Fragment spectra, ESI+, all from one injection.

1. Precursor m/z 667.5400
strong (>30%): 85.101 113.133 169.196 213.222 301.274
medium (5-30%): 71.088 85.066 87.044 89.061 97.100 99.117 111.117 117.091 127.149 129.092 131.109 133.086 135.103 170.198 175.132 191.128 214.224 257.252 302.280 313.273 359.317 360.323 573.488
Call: By mass alone: 169.196 C12H25+, 117.091 C6H13O2+, 113.133 C8H17+, 99.117 C7H15+, 85.101 C6H13+. It comes off at 567 s.

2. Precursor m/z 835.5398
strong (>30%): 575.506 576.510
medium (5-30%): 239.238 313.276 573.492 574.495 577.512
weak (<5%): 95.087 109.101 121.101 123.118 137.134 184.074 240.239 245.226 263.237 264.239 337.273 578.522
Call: Peaks explained: 575.506 C37H67O4+, 239.238 C16H31O+. A weak lead: PI 34:2, C43H79O13P, [M+H]+. Confidence 0.63. It comes off at 529 s.

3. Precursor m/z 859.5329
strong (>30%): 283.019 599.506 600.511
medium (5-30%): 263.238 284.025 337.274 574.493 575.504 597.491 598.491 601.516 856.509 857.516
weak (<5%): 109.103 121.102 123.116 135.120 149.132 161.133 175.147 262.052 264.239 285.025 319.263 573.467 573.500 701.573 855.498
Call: Main product ions: 599.506 C39H67O4+, 283.019 C8H12O9P+. A weak lead: PI 36:4, C45H79O13P, [M+H]+. Confidence 0.57. It comes off at 503 s.

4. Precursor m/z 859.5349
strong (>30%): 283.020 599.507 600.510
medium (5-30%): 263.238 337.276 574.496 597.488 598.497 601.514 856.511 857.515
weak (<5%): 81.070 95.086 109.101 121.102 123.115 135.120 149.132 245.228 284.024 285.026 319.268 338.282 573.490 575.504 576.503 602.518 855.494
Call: Fragment formulas: 599.507 C39H67O4+, 575.504 C37H67O4+, 573.490 C37H65O4+, 337.276 C21H37O3+, 283.020 C8H12O9P+, 263.238 C18H31O+. A weak lead: PI 36:4, C45H79O13P, [M+H]+. Confidence 0.58. It comes off at 509 s.

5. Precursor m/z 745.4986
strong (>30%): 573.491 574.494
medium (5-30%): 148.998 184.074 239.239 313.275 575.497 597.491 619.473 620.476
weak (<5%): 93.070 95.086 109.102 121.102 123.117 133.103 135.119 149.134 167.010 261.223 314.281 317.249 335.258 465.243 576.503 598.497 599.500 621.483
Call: Likely formula C40H73O10P ([M+H]+, ion C40H74O10P+). Likely class: Glycerophospholipids. This scan alone may not settle the call. Confidence 0.82. It comes off at 528 s.

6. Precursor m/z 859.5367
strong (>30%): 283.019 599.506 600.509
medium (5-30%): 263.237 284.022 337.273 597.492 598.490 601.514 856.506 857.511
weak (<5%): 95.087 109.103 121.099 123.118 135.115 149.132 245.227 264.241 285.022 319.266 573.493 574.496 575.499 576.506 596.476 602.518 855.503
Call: Peaks explained: 599.506 C39H67O4+, 283.019 C8H12O9P+. A weak lead: PI 36:4, C45H79O13P, [M+H]+. Confidence 0.58. It comes off at 500 s.

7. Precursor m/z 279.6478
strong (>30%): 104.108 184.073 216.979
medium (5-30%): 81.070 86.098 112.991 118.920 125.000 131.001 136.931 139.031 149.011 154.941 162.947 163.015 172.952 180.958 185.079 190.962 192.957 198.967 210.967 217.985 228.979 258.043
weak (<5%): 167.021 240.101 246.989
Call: No annotation. It comes off at 408 s.

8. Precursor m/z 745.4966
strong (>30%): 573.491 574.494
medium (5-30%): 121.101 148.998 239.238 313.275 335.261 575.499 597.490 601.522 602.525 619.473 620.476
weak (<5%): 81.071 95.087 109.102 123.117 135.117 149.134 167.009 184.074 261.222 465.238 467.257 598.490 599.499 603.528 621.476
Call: Ion formula probably C38H75NaO10P+. It comes off at 559 s.

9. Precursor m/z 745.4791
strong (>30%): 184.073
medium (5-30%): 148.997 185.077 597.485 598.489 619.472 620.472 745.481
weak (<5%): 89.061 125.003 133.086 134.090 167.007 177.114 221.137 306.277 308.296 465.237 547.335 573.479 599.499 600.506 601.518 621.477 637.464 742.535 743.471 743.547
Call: A weak lead: PE 34:4;O2, C39H70NO10P, [M+H]+. What was isolated is the M+1 isotope of that ion. Confidence 0.51. It comes off at 483 s.

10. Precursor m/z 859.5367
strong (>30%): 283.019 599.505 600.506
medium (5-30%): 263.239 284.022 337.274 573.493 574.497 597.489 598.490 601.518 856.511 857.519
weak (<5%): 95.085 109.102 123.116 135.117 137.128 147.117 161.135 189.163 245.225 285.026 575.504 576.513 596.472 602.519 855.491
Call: Peaks explained: 601.518 C39H69O4+, 599.505 C39H67O4+, 575.504 C37H67O4+, 337.274 C21H37O3+. A weak lead: PI 36:4, C45H79O13P, [M+H]+. Confidence 0.58. It comes off at 506 s.

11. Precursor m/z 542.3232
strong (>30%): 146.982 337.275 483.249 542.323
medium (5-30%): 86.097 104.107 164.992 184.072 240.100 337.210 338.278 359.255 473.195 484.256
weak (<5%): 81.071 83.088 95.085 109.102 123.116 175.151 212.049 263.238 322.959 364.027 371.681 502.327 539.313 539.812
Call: Neutral losses: C3H9N to 483.249. Likely formula C26H50NO7P ([M+Na]+, ion C26H50NNaO7P+). Likely class: Glycerophospholipids. Confidence 0.99. It comes off at 403 s.

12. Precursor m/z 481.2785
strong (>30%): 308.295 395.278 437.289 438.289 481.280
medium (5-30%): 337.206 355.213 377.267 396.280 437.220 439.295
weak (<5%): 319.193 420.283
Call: Neutral losses: CO2 to 437.289, C3H2O3 to 395.278. Ion formula probably C24H42NaO8+. This ion alone may not settle the call. Confidence 0.73. It comes off at 416 s.

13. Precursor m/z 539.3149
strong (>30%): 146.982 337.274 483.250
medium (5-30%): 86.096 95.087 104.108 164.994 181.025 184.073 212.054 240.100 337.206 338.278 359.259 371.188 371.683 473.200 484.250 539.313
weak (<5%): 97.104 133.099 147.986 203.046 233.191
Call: Neutral losses: C4H8 to 483.250. By mass alone: 104.108 C5H14NO+, 86.096 C5H12N+. It comes off at 404 s.

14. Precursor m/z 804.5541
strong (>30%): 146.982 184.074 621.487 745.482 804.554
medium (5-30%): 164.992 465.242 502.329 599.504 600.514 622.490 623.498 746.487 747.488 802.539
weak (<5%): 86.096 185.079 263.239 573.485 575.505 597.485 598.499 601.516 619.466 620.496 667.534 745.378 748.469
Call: Neutral losses: C3H9N to 745.482. Fragment formulas: 745.482 C41H71NaO8P+, 465.242 C25H38O6P+, 164.992 C2H7NaO5P+, 146.982 C2H5NaO4P+, 86.096 C5H12N+. A weak lead: PC 36:4, C44H80NO8P, [M+Na]+. Confidence 0.61. It comes off at 530 s.

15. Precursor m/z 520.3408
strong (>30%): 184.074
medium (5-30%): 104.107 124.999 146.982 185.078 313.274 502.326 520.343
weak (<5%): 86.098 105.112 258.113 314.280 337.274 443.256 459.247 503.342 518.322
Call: Peaks explained: 184.074 C5H15NO4P+, 124.999 C2H6O4P+, 104.107 C5H14NO+. Likely formula C26H50NO7P ([M+H]+, ion C26H51NO7P+). Likely class: Glycerophospholipids. Confidence 0.97. It comes off at 414 s.

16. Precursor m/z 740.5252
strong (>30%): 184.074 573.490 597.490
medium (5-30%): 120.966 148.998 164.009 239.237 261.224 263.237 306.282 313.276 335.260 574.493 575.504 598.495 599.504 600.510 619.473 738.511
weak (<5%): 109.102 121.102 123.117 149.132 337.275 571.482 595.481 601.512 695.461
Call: Neutral losses: C2H8NO4P to 599.504. Main product ions: 599.504 C39H67O4+, 597.490 C39H65O4+, 184.074 C5H15NO4P+, 164.009 C4H7NO4P+. Ion formula probably C41H75NO8P+. Confidence 0.80. It comes off at 525 s.

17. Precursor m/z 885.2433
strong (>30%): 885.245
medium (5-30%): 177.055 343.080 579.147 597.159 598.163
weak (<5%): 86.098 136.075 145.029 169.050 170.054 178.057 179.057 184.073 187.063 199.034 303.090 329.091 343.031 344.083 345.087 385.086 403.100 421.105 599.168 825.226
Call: Fragments: 329.091 C23H14NaO+, 177.055 C10H9O3+, 169.050 C8H9O4+. [M+Na]+ of C40H46O21; a weak lead is COc1cc(C=CC(=O)OCC2OC(COC(C)=O)(OC3OC(COC(C)=O)C(OC(C)=O)C(O)C3OC(C)=O)C(OC(=O)C=Cc3ccc(O)c(OC)c3)C2O)ccc1O or something close to it. Confidence 0.63. It comes off at 342 s.
Chance of each structure for C40H46O21 [M+Na]+: COc1cc(C=CC(=O)OCC2OC(COC(C)=O)(OC3OC(COC(C)=O)C(OC(C)=O)C(O)C3OC(C)=O)C(OC(=O)C=Cc3ccc(O)c(OC)c3)C2O)ccc1O: 0.63; COc1cc(C=CC(=O)OCC2OC(COC(C)=O)(OC3OC(COC(C)=O)C(OC(C)=O)C(OC(C)=O)C3O)C(OC(=O)C=Cc3ccc(O)c(OC)c3)C2O)ccc1O: 0.13; COc1cc(C=CC(=O)OCC2OC(COC(C)=O)(OC3OC(COC(C)=O)C(O)C(OC(C)=O)C3OC(C)=O)C(OC(=O)C=Cc3ccc(O)c(OC)c3)C2O)ccc1O: 0.13; COc1cc(C=CC(=O)OCC2OC(CO)(OC3OC(COC(C)=O)C(OC(C)=O)C(OC(C)=O)C3OC(C)=O)C(OC(=O)C=Cc3ccc(O)c(OC)c3)C2O)ccc1O: 0.04; none of these: 0.07

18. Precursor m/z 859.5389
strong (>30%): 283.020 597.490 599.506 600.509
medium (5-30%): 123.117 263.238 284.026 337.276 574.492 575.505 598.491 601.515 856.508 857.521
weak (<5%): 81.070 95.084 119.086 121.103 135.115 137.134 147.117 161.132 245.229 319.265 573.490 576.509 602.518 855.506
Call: A weak lead: PI 36:4, C45H79O13P, [M+H]+. Confidence 0.58. It comes off at 496 s.

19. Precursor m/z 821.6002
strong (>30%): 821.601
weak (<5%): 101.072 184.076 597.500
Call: Peaks explained: 184.076 C12H10NO+, 101.072 C4H9N2O+. A weak lead: PS 37:1, C43H82NO10P, [M+NH4]+. Confidence 0.53. It comes off at 556 s.

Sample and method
Source given for the study: food metagenome
MS platform: maXis
Material: food
Method: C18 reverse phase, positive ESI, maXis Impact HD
Dataset: GFOP - Food - Plate1-26;28
Tags: Food, Global FoodOmics, GFOP, Beverage
MassIVE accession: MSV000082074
